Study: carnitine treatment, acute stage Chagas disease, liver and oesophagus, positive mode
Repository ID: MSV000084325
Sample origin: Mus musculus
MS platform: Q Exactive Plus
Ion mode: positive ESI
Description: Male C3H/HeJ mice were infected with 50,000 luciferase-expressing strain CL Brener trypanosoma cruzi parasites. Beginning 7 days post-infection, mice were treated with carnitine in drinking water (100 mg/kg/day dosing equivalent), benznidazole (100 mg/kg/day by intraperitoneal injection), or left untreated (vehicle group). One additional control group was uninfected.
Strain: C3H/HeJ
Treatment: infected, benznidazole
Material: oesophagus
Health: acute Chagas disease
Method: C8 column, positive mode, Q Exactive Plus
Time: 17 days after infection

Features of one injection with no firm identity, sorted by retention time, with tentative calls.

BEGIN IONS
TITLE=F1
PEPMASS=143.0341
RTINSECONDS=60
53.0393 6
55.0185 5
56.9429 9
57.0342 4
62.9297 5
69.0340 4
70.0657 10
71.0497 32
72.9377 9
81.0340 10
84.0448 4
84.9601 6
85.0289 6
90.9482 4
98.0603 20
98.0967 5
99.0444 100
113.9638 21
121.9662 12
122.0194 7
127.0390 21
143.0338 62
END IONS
Losses from the precursor: CO2 to 99.0444. Small ions: 127.0390 C6H7O3+, 99.0444 C5H7O2+, 85.0289 C4H5O2+, 81.0340 C5H5O+, 71.0497 C4H7O+, 53.0393 C4H5+.

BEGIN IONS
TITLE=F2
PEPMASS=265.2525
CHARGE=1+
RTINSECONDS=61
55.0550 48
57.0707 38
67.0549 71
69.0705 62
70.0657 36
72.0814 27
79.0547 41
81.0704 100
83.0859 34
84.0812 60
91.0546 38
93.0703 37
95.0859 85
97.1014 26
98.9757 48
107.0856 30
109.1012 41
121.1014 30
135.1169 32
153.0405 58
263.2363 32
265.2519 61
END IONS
Small ions: 135.1169 C10H15+, 121.1014 C9H13+, 109.1012 C8H13+, 107.0856 C8H11+, 97.1014 C7H13+, 95.0859 C7H11+, 93.0703 C7H9+, 83.0859 C6H11+, 81.0704 C6H9+, 79.0547 C6H7+, 69.0705 C5H9+, 67.0549 C5H7+, 57.0707 C4H9+, 55.0550 C4H7+.

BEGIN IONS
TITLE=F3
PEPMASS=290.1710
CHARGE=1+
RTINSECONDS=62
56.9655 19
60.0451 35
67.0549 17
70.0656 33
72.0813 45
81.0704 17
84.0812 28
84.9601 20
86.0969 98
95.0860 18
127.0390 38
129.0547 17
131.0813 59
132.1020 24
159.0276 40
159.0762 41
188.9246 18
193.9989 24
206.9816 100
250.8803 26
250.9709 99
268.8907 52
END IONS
C12H24N3O5+; most likely C12H23N3O5 as [M+H]+. No structure assigned. A better scan would help confirm this. Confidence 0.93.
Chance of each structure for C12H23N3O5 [M+H]+: 0.27 Ser-Ala-Ile, CCC(C)C(NC(=O)C(C)NC(=O)C(N)CO)C(=O)O | 0.06 Ser-Ala-Leu, CC(C)CC(NC(=O)C(C)NC(=O)C(N)CO)C(=O)O | 0.67 something else
Fragment ions: 60.0451 C2H6NO+ | 67.0549 C5H7+ | 70.0656 C4H8N+ | 72.0813 C4H10N+ | 81.0704 C6H9+ | 84.0812 C5H10N+ | 86.0969 C5H12N+ | 95.0860 C7H11+ | 127.0390 C6H7O3+ | 129.0547 C6H9O3+ | 131.0813 C5H11N2O2+ | 132.1020 C6H14NO2+ | 159.0276 C4H5N3O4+• | 159.0762 C6H11N2O3+
